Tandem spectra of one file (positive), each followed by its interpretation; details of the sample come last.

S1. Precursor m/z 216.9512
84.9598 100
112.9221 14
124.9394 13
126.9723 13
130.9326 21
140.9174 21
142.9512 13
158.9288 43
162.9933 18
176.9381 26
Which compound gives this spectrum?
Likely inorganic or metal-containing ion. RT 35 s.

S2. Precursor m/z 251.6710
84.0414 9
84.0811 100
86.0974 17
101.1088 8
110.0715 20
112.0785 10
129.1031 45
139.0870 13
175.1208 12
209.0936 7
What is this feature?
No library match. Formula: undetermined. RT 53 s.

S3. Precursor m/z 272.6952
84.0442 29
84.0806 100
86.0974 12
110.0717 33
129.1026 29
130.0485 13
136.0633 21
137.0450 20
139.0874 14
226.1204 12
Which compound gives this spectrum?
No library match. Formula: undetermined. RT 53 s.

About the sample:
Source: Kyphosus
Mass spectrometer: maXis
Preparation in this study: Digesta homogenized in 50% MeOH/H2O (1:20 w/v), extracted at 4 C, dried, reconstituted with sulfadimethoxine internal standard. Kinetex polar C18 column, water/acetonitrile with 0.1% formic acid, Bruker maXis HD qToF, ESI positive, DDA.
Sample: gut section: stomach; material: gut digesta; extract: 50% MeOH/H2O; method: polar C18, ESI positive, DDA, maXis HD
Project: Fishgut Samples from Kona June 2019
